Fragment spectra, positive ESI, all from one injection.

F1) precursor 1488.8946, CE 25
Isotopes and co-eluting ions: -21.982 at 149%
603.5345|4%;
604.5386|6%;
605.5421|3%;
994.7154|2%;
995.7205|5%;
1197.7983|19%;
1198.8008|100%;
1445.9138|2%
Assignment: Tentatively CCCCCCCCC=CCCCCCCCCCCCCCC(=O)NC(COC1OC(CO)C(OC2OC(CO)C(OC3OC(COC4(C(=O)O)CC(O)C(NC(C)=O)C(C(O)C(O)CO)O4)C(O)C(O)C3NC(C)=O)C(O)C2O)C(O)C1O)C(O)C=CCCCCCCCCCCCCC or a related isomer (C73H131N3O26, [M+Na]+). This ion alone may not settle the call. Estimated probability 0.52. Observed at 9.8 min.

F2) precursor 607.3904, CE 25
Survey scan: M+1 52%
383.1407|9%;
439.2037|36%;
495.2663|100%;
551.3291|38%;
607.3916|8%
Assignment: Ion C38H56O4P+, likely [M+H]+ of C38H55O4P; structure open. Observed at 9.8 min.

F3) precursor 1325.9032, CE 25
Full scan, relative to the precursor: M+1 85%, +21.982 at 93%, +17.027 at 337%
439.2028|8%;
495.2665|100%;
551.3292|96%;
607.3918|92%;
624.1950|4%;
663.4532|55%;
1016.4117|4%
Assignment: Ion formula probably C84H127O8P2+. This ion alone may not settle the call. Some main peaks are unassigned, so the spectrum may be mixed. Observed at 9.9 min.

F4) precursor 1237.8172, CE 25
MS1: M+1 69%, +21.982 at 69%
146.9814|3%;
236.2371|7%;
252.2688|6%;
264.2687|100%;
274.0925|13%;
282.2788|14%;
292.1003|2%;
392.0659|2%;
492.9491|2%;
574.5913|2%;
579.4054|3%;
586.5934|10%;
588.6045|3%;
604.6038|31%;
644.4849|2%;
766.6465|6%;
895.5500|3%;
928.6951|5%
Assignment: Ion C63H117N2O21+, likely [M+H]+ of C63H116N2O21; structure open. Observed at 10.0 min.

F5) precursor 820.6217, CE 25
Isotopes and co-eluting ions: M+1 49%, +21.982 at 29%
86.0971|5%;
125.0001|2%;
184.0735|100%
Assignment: Ion C48H87NO7P+, likely [M+H]+ of C48H86NO7P; structure open. Estimated probability 0.88. Observed at 10.0 min.

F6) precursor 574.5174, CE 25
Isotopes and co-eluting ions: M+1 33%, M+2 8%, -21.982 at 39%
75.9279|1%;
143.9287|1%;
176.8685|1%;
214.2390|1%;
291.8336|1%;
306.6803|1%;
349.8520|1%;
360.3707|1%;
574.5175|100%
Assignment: Reads as inorganic or metal-containing ion. Estimated probability 0.65. Observed at 10.2 min.

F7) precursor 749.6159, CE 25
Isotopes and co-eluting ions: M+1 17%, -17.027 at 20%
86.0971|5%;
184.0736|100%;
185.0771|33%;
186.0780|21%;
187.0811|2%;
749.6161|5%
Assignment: Ion formula probably C41H86N2O7P+. This ion alone may not settle the call. Estimated probability 0.73. Observed at 10.2 min.

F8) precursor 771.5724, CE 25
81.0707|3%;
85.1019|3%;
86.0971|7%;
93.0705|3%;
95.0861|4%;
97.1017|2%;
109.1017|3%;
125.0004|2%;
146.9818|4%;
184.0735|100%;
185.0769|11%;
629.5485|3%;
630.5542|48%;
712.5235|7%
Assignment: Ion formula probably C43H81NO8P+. The selected precursor is its M+1 isotope peak. Estimated probability 0.69. The spectrum may be mixed. Observed at 10.3 min.

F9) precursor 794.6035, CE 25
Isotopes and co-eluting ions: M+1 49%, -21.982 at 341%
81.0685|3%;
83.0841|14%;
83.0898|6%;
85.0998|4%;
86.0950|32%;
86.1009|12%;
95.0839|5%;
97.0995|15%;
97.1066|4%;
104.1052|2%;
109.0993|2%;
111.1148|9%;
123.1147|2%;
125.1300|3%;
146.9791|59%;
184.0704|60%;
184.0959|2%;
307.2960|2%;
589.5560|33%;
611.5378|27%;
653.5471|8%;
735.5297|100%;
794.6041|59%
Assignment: Composition C44H86NNaO7P+; not identified further. This ion alone may not settle the call. Observed at 10.3 min.

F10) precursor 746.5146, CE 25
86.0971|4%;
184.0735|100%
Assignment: Ion formula probably C43H73NO7P+. The spectrum may be mixed. Observed at 10.4 min.

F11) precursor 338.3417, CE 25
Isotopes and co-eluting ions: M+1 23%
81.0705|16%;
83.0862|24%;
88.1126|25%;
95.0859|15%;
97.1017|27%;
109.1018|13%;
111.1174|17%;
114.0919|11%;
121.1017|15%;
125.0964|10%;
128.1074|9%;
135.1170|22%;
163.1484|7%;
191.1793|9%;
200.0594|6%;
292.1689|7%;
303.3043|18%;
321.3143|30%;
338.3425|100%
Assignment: Fragment formulas: 135.1170 C10H15+, 97.1017 C7H13+, 88.1126 C5H14N+, 83.0862 C6H11+. Composition C22H44NO+; not identified further. Estimated probability 1.00. Observed at 10.5 min.

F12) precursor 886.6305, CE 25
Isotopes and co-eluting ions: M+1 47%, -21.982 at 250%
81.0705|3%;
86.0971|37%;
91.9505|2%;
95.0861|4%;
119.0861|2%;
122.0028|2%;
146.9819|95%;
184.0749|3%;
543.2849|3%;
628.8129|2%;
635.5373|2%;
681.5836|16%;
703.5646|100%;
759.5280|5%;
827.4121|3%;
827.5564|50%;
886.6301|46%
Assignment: Peaks explained: 146.9819 C2H5NaO4P+, 86.0971 C5H12N+. Ion C50H90NNaO8P+, likely [M+Na]+ of C50H90NO8P; structure open. Estimated probability 0.88. Observed at 10.5 min.

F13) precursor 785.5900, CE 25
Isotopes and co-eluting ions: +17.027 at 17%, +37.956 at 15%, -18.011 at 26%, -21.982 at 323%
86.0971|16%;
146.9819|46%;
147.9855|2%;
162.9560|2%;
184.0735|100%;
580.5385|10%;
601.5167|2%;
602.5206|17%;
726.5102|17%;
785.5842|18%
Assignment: Ion formula probably C42H84NNaO8P+. The selected precursor is its M+1 isotope peak. Estimated probability 0.71. Observed at 10.5 min.

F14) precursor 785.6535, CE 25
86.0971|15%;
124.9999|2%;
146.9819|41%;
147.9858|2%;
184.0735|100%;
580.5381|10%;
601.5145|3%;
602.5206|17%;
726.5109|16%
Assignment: Probably SM 40:2;O2, C45H89N2O6P, as [M+H]+. Estimated probability 0.89. The spectrum may be mixed. Observed at 10.5 min.

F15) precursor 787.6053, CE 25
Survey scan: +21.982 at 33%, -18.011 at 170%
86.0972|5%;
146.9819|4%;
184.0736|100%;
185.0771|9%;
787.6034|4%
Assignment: Composition C44H85NO8P+; not identified further. The selected precursor is its M+1 isotope peak. Estimated probability 0.93. Observed at 10.6 min.

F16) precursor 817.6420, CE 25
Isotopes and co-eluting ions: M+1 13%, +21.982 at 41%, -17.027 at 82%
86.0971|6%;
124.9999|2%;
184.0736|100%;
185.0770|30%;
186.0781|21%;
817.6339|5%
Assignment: Ion formula probably C45H90N2O8P+. This ion alone may not settle the call. Estimated probability 0.53. Observed at 10.6 min.

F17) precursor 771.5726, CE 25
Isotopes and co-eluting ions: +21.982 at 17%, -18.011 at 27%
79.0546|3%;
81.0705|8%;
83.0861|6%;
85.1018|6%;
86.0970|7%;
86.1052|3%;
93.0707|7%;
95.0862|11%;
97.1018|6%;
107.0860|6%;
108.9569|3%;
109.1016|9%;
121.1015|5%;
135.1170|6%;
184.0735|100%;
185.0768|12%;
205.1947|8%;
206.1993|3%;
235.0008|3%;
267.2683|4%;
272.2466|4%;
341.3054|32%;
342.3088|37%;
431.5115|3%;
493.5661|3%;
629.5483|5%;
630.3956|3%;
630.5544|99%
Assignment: Composition C43H81NO8P+; not identified further. Class: Glycerophospholipids. The selected precursor is its M+1 isotope peak. Estimated probability 0.98. Observed at 10.7 min.

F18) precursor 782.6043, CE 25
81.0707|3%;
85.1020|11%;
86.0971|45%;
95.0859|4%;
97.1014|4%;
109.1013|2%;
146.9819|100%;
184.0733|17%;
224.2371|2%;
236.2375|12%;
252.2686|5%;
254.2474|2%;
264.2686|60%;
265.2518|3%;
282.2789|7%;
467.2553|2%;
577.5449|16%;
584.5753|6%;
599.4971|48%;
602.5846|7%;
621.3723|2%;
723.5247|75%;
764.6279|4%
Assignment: Assigned ions: 584.5753 C38H75NNaO+, 146.9819 C2H5NaO4P+, 86.0971 C5H12N+, 85.1020 C6H13+. Ion C43H86NNaO7P+, likely [M+Na]+ of C43H86NO7P; structure open. The spectrum may be mixed. Observed at 10.9 min.

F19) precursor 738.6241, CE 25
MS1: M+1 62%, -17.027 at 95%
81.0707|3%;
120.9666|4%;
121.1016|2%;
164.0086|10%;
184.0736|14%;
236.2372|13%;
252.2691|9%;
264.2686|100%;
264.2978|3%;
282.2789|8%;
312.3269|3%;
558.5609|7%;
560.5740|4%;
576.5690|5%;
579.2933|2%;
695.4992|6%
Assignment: Ion formula probably C44H84NO7+. This ion alone may not settle the call. Observed at 10.9 min.

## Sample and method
Sample origin: Homo sapiens
Instrument: Thermo Q Exactive Orbitrap
Extract: methanol-chloroform lipid extraction
Genotype: STBD1 knockdown (shSTBD1)
Material: renal cancer cells
Strain: RCC4
Medium: DMEM with 10% fetal bovine serum
Method: positive ion mode
Data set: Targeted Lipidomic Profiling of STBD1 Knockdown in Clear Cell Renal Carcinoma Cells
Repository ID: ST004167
